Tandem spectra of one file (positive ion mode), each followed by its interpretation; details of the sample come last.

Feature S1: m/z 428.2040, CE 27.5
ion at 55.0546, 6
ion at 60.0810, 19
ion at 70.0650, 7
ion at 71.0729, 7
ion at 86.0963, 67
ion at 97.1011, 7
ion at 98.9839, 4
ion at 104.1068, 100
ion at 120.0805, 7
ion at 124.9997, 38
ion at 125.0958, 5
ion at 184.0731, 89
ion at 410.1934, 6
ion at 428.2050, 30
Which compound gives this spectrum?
Likely the lipid LPC 9:1;O2 (C17H34NO9P, [M+H]+). Estimated probability 0.77.
Assigned peaks: 55.0546 = C4H7+; 60.0810 = C3H10N+; 70.0650 = C4H8N+; 86.0963 = C5H12N+; 97.1011 = C7H13+; 104.1068 = C5H14NO+; 120.0805 = C8H10N+; 124.9997 = C2H6O4P+; 125.0958 = C8H13O+; 184.0731 = C5H15NO4P+; 410.1934 = C17H33NO8P+ loss of H2O; 428.2050 = precursor

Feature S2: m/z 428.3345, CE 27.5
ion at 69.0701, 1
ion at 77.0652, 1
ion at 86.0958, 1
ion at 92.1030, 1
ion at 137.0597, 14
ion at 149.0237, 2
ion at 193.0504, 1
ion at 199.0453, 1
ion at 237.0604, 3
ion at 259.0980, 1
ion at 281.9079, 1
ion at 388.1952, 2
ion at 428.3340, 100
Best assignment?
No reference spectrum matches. Formula: undetermined. Small ions: 137.0597 C8H9O2+, 86.0958 C5H12N+, 69.0701 C5H9+.

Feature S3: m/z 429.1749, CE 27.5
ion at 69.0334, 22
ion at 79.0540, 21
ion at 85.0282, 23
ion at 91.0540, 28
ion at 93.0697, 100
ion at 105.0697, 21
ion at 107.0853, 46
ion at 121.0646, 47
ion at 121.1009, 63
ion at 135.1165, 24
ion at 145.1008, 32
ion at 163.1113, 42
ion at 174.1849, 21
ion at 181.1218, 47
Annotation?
C20H29O10+; most likely C20H28O10 as [M+H]+. No structure assigned. Estimated probability 0.84.
Assigned peaks: 69.0334 = C4H5O+; 79.0540 = C6H7+; 85.0282 = C4H5O2+; 91.0540 = C7H7+; 93.0697 = C7H9+; 105.0697 = C8H9+; 107.0853 = C8H11+; 121.0646 = C8H9O+; 121.1009 = C9H13+; 135.1165 = C10H15+; 145.1008 = C11H13+; 163.1113 = C11H15O+; 181.1218 = C11H17O2+

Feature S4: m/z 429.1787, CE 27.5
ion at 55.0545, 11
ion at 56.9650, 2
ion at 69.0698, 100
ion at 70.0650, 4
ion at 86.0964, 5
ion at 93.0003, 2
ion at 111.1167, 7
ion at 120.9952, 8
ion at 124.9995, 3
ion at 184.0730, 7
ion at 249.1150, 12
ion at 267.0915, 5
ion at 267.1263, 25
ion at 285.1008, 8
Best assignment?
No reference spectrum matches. Formula: undetermined. Precursor loses C6H10O5 to 267.1263, C6H12O6 to 249.1150. Small ions: 111.1167 C8H15+, 86.0964 C5H12N+, 69.0698 C5H9+, 55.0545 C4H7+.

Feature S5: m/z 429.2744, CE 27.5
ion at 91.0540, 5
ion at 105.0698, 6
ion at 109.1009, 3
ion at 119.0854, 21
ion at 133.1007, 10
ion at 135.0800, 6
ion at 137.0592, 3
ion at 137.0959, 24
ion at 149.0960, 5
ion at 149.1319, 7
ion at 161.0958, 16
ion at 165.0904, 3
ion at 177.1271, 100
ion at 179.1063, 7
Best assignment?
Ion formula probably C25H37N2O4+. Estimated probability 0.60.
Assigned peaks: 91.0540 = C7H7+; 105.0698 = C8H9+; 119.0854 = C9H11+; 133.1007 = C10H13+; 135.0800 = C9H11O+; 137.0959 = C9H13O+; 149.0960 = C10H13O+; 149.1319 = C11H17+; 161.0958 = C11H13O+; 177.1271 = C12H17O+; 179.1063 = C11H15O2+

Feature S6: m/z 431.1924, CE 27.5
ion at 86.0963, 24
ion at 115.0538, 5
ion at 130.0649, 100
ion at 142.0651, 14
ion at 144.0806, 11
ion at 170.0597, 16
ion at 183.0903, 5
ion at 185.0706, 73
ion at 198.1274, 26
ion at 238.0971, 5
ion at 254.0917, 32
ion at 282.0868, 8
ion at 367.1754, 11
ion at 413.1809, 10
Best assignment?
Ion formula probably C21H27N4O6+. Estimated probability 0.89.
Assigned peaks: 86.0963 = C5H12N+; 115.0538 = C9H7+; 130.0649 = C9H8N+; 142.0651 = C10H8N+; 144.0806 = C10H10N+; 170.0597 = C11H8NO+; 185.0706 = C11H9N2O+; 198.1274 = C14H16N+; 238.0971 = C14H12N3O+; 254.0917 = C14H12N3O2+; 282.0868 = C15H12N3O3+; 367.1754 = C20H23N4O3+ loss of CH2O2 + H2O; 413.1809 = C21H25N4O5+ loss of H2O

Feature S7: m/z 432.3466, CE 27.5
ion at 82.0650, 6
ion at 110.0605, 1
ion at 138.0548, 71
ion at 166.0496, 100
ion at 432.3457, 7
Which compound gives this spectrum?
C27H46NO3+; most likely C27H45NO3 as [M+H]+. No structure assigned. Estimated probability 0.82.
Assigned peaks: 82.0650 = C5H8N+; 138.0548 = C7H8NO2+; 166.0496 = C8H8NO3+; 432.3457 = precursor

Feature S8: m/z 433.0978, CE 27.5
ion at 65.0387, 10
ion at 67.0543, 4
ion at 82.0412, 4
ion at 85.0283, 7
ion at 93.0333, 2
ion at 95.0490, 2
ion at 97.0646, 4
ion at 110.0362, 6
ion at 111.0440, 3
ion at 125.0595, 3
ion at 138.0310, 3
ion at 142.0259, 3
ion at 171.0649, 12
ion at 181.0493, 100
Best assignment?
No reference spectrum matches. Formula candidates: C17H21O13+, score 0.84; C14H23N2NaO10P+, score 0.09. Assuming C17H21O13+: fragments: 181.0493 C9H9O4+, 171.0649 C8H11O4+, 85.0283 C4H5O2+, 67.0543 C5H7+, 65.0387 C5H5+.

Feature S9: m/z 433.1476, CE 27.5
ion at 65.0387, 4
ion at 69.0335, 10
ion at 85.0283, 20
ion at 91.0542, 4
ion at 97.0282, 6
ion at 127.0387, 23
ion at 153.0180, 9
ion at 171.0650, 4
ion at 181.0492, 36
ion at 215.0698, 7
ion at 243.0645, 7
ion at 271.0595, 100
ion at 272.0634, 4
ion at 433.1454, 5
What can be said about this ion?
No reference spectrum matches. Formula candidates: C22H25O9+, score 0.18. Small ions: 127.0387 C6H7O3+, 97.0282 C5H5O2+, 85.0283 C4H5O2+, 69.0335 C4H5O+.

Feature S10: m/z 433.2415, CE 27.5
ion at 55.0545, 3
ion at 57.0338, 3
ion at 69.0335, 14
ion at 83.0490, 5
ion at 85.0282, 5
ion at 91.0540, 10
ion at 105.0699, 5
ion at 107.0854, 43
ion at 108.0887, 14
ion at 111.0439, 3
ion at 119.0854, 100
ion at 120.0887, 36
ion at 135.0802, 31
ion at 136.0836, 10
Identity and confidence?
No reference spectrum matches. Formula: undetermined. Small ions: 135.0802 C9H11O+, 119.0854 C9H11+, 107.0854 C8H11+, 91.0540 C7H7+, 85.0282 C4H5O2+, 69.0335 C4H5O+.

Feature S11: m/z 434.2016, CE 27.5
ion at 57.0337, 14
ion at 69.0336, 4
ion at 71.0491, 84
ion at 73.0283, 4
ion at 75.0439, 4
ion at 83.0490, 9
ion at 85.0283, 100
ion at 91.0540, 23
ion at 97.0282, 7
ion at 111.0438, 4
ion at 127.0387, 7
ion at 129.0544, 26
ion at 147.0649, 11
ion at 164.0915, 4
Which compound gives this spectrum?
[M+NH4]+ of C19H28O10; a weak lead is CC1OC(OC2C(OCc3ccccc3)OC(CO)C(O)C2O)C(O)C(O)C1O or something close to it. Class: Organooxygen compounds. Estimated probability 0.52.
Structure candidates for C19H28O10 [M+NH4]+, most likely first: hydrangeifolin I, CC1OC(OCC2OC(OCc3ccccc3)C(O)C(O)C2O)C(O)C(O)C1O (0.15); CC1OC(OC2C(OCc3ccccc3)OC(CO)C(O)C2O)C(O)C(O)C1O (0.12); none of these (0.73)
Assigned peaks: 57.0337 = C3H5O+; 71.0491 = C4H7O+; 75.0439 = C3H7O2+; 83.0490 = C5H7O+; 85.0283 = C4H5O2+; 91.0540 = C7H7+; 97.0282 = C5H5O2+; 111.0438 = C6H7O2+; 127.0387 = C6H7O3+; 129.0544 = C6H9O3+; 147.0649 = C6H11O4+

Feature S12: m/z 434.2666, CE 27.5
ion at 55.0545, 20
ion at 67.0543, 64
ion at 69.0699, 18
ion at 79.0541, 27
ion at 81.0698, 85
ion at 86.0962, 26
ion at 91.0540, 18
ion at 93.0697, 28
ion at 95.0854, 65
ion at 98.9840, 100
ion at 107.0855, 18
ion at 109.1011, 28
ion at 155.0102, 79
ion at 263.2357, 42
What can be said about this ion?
Ion formula probably C21H41NO6P+. Estimated probability 0.53.
Assigned peaks: 55.0545 = C4H7+; 67.0543 = C5H7+; 69.0699 = C5H9+; 79.0541 = C6H7+; 81.0698 = C6H9+; 91.0540 = C7H7+; 93.0697 = C7H9+; 95.0854 = C7H11+; 98.9840 = H4O4P+; 107.0855 = C8H11+; 109.1011 = C8H13+; 155.0102 = C3H8O5P+; 263.2357 = C18H31O+

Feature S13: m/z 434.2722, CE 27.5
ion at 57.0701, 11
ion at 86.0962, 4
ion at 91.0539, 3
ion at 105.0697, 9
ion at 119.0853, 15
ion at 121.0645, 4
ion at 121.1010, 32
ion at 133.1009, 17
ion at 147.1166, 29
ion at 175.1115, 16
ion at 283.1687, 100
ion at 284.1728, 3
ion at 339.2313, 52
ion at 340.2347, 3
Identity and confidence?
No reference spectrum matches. Formula candidates: C25H40NO3S+, score 0.89. The first would be C25H39NO3S as [M+H]+. Assuming C25H40NO3S+: peaks explained: 339.2313 C23H31O2+, 283.1687 C19H23O2+, 175.1115 C12H15O+, 147.1166 C11H15+, 133.1009 C10H13+, 121.1010 C9H13+, 119.0853 C9H11+, 105.0697 C8H9+, 57.0701 C4H9+.

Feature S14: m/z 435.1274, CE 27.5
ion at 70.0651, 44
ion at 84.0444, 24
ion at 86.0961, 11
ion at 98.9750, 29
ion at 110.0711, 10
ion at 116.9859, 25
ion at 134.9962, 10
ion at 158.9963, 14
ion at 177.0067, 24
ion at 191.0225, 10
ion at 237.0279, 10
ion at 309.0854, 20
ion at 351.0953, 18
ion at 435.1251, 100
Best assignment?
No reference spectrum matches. Formula: undetermined. Small ions: 110.0711 C5H8N3+, 86.0961 C5H12N+, 84.0444 C4H6NO+, 70.0651 C4H8N+.

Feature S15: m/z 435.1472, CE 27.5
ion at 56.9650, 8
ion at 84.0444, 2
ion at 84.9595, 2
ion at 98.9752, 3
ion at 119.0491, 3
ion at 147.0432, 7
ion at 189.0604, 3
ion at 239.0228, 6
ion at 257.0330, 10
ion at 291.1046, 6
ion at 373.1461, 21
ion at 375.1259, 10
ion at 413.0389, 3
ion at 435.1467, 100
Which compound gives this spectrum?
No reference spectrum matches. Formula: undetermined. Precursor loses C2H4O2 to 375.1259. Small ions: 84.0444 C4H6NO+.

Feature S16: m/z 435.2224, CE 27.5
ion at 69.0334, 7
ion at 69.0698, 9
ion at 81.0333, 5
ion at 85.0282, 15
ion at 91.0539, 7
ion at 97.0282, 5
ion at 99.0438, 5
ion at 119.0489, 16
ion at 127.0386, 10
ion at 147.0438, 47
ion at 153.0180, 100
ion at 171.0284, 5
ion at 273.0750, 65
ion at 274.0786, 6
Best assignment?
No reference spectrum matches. Formula: undetermined. Small ions: 127.0386 C6H7O3+, 99.0438 C5H7O2+, 97.0282 C5H5O2+, 91.0539 C7H7+, 85.0282 C4H5O2+, 81.0333 C5H5O+, 69.0698 C5H9+, 69.0334 C4H5O+.

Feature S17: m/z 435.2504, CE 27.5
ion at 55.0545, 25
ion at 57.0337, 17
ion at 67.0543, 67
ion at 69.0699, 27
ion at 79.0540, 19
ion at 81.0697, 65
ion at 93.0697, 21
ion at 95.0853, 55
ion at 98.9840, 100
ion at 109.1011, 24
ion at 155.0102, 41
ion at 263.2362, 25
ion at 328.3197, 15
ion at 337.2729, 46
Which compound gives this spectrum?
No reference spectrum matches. Formula: undetermined. Precursor loses H3PO4 to 337.2729. Small ions: 109.1011 C8H13+, 95.0853 C7H11+, 93.0697 C7H9+, 81.0697 C6H9+, 79.0540 C6H7+, 69.0699 C5H9+, 67.0543 C5H7+, 57.0337 C3H5O+, 55.0545 C4H7+.

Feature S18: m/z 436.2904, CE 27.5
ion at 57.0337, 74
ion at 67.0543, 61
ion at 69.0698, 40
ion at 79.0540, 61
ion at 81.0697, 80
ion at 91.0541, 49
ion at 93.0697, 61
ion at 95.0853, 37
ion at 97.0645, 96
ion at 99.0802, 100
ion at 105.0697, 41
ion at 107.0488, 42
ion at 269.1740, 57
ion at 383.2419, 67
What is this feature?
Ion formula probably C21H42NO8+. Estimated probability 0.57.
Assigned peaks: 57.0337 = C3H5O+; 67.0543 = C5H7+; 69.0698 = C5H9+; 79.0540 = C6H7+; 81.0697 = C6H9+; 91.0541 = C7H7+; 93.0697 = C7H9+; 95.0853 = C7H11+; 97.0645 = C6H9O+; 99.0802 = C6H11O+; 105.0697 = C8H9+; 107.0488 = C7H7O+; 383.2419 = C21H35O6+ loss of 2 H2O + NH3

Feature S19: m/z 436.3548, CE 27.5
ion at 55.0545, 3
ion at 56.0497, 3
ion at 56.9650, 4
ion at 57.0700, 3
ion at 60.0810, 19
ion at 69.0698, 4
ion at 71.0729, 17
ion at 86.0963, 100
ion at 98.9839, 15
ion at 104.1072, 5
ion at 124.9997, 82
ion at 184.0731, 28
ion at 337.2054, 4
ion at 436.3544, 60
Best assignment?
[M+H]+ of C23H50NO4P; a weak lead is 2-[hydroxy(octadecoxy)phosphoryl]oxyethyl-trimethylazanium, CCCCCCCCCCCCCCCCCCOP(=O)([O-])OCC[N+](C)(C)C or something close to it. Class: Organonitrogen compounds. Estimated probability 0.68.
Structure candidates, most likely first: 2-[hydroxy(octadecoxy)phosphoryl]oxyethyl-trimethylazanium, CCCCCCCCCCCCCCCCCCOP(=O)([O-])OCC[N+](C)(C)C as [M+H]+ (0.68); CCCCCCCCCCCCCCCCC(C)OP(=O)(O)OCC[N+](C)(C)C as [M+H]+ (0.03); none of these (0.29)
Assigned peaks: 60.0810 = C3H10N+; 69.0698 = C5H9+; 86.0963 = C5H12N+; 98.9839 = H4O4P+; 104.1072 = C5H14NO+; 124.9997 = C2H6O4P+; 184.0731 = C5H15NO4P+; 436.3544 = precursor

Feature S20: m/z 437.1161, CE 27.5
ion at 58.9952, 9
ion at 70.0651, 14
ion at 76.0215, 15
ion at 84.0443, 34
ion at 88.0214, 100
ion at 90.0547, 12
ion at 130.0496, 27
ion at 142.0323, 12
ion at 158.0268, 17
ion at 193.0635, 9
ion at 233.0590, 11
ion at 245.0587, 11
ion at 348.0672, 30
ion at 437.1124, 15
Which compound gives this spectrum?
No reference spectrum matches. Formula candidates: C23H21N2O5S+, score 0.64. The first would be C23H20N2O5S as [M+H]+. Assuming C23H21N2O5S+: fragments: 348.0672 C20H14NO3S+, 158.0268 C6H8NO2S+, 142.0323 C6H8NOS+, 130.0496 C5H8NO3+, 90.0547 C3H8NO2+, 88.0214 C3H6NS+, 84.0443 C4H6NO+, 76.0215 C2H6NS+, 70.0651 C4H8N+, 58.9952 C2H3S+.

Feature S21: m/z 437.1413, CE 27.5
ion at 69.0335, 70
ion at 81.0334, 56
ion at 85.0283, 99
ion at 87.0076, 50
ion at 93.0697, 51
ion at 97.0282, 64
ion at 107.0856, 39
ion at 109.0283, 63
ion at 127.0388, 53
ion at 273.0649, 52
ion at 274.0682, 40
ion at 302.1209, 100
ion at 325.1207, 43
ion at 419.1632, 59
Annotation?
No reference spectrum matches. Formula: undetermined. Small ions: 127.0388 C6H7O3+, 109.0283 C6H5O2+, 107.0856 C8H11+, 97.0282 C5H5O2+, 93.0697 C7H9+, 87.0076 C3H3O3+, 85.0283 C4H5O2+, 81.0334 C5H5O+, 69.0335 C4H5O+.

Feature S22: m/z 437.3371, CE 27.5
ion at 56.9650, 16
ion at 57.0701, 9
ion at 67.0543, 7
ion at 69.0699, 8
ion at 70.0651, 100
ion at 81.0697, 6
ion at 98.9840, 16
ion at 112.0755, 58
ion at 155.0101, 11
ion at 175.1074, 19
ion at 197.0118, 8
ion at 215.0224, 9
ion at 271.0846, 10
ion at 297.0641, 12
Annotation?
Ion formula probably C25H45N2O4+. Estimated probability 0.83.
Assigned peaks: 57.0701 = C4H9+; 67.0543 = C5H7+; 69.0699 = C5H9+; 70.0651 = C4H8N+; 81.0697 = C6H9+; 112.0755 = C6H10NO+; 175.1074 = C7H15N2O3+

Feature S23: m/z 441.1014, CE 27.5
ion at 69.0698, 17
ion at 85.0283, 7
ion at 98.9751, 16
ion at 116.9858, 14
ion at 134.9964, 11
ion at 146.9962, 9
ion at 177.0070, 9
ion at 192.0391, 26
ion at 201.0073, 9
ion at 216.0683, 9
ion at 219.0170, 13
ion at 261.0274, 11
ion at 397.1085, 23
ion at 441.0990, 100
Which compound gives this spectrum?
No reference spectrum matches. Formula: undetermined. Small ions: 85.0283 C4H5O2+, 69.0698 C5H9+.

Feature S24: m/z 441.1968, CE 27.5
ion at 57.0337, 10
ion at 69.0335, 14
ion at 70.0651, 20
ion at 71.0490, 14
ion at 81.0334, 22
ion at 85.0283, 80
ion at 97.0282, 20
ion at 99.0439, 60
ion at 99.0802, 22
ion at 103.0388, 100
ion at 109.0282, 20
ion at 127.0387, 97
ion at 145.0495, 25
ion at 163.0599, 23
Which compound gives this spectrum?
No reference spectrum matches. Formula: undetermined. Small ions: 163.0599 C6H11O5+, 145.0495 C6H9O4+, 127.0387 C6H7O3+, 109.0282 C6H5O2+, 103.0388 C4H7O3+, 99.0802 C6H11O+, 99.0439 C5H7O2+, 97.0282 C5H5O2+, 85.0283 C4H5O2+, 81.0334 C5H5O+, 71.0490 C4H7O+, 70.0651 C4H8N+, 69.0335 C4H5O+, 57.0337 C3H5O+.

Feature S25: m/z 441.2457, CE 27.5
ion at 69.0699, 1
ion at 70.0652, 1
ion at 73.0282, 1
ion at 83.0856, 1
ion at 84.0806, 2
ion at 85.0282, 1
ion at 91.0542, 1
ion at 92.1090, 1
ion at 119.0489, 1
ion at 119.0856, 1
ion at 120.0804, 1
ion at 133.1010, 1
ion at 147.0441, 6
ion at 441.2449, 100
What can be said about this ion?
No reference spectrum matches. Formula: undetermined. Small ions: 133.1010 C10H13+, 120.0804 C8H10N+, 119.0856 C9H11+, 91.0542 C7H7+, 85.0282 C4H5O2+, 84.0806 C5H10N+, 83.0856 C6H11+, 73.0282 C3H5O2+, 70.0652 C4H8N+, 69.0699 C5H9+.

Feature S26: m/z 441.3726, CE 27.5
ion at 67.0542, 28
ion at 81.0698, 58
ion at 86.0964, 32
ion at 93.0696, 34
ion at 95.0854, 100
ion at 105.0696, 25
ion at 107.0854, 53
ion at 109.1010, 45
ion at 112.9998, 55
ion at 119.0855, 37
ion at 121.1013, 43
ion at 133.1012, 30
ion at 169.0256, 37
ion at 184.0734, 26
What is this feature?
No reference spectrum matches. Formula: undetermined. Small ions: 133.1012 C10H13+, 121.1013 C9H13+, 119.0855 C9H11+, 109.1010 C8H13+, 107.0854 C8H11+, 105.0696 C8H9+, 95.0854 C7H11+, 93.0696 C7H9+, 86.0964 C5H12N+, 81.0698 C6H9+, 67.0542 C5H7+.

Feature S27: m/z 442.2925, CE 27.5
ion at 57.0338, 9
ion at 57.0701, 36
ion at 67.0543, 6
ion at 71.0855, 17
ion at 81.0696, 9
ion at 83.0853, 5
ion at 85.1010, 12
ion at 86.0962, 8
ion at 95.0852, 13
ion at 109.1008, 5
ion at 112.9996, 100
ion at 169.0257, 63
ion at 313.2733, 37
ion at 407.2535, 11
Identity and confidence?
[M+NH4]+ of C20H41O7P; a weak lead is CCCCCCCCCCCCCCCC(=O)OCC(O)COP(=O)(O)OC or something close to it. Class: Glycerophospholipids. Estimated probability 0.52.
Structure candidates for C20H41O7P [M+NH4]+, most likely first: CCCCCCCCCCCCCCCC(=O)OCC(O)COP(=O)(O)OC (0.52); CCCCCCCCCCCCCCCC(=O)OC(CO)COP(=O)(O)OC (in silico) (0.03); none of these (0.45)
Assigned peaks: 57.0338 = C3H5O+; 57.0701 = C4H9+; 67.0543 = C5H7+; 71.0855 = C5H11+; 81.0696 = C6H9+; 83.0853 = C6H11+; 85.1010 = C6H13+; 95.0852 = C7H11+; 109.1008 = C8H13+; 112.9996 = CH6O4P+; 169.0257 = C4H10O5P+; 313.2733 = C19H37O3+; 407.2535 = C20H40O6P+ loss of H2O + NH3

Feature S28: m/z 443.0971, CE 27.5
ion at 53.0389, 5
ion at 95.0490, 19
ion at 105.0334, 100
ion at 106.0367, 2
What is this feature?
Ion formula probably C22H19O10+. Estimated probability 0.85.
Assigned peaks: 53.0389 = C4H5+; 95.0490 = C6H7O+; 105.0334 = C7H5O+

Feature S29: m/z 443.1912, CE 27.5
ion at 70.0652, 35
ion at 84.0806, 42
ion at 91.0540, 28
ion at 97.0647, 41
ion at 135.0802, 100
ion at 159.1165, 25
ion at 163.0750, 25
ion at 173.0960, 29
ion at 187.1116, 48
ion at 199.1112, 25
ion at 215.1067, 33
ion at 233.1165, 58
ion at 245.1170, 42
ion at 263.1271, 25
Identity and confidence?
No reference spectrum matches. Formula: undetermined. Precursor loses C6H12O6 to 263.1271. Small ions: 159.1165 C12H15+, 135.0802 C9H11O+, 97.0647 C6H9O+, 91.0540 C7H7+, 84.0806 C5H10N+, 70.0652 C4H8N+.

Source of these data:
Study organism: Glycine max
MS platform: Q Exactive
Data set: Reference metabolome of Glycine max, several tissues, redundant spectra removed
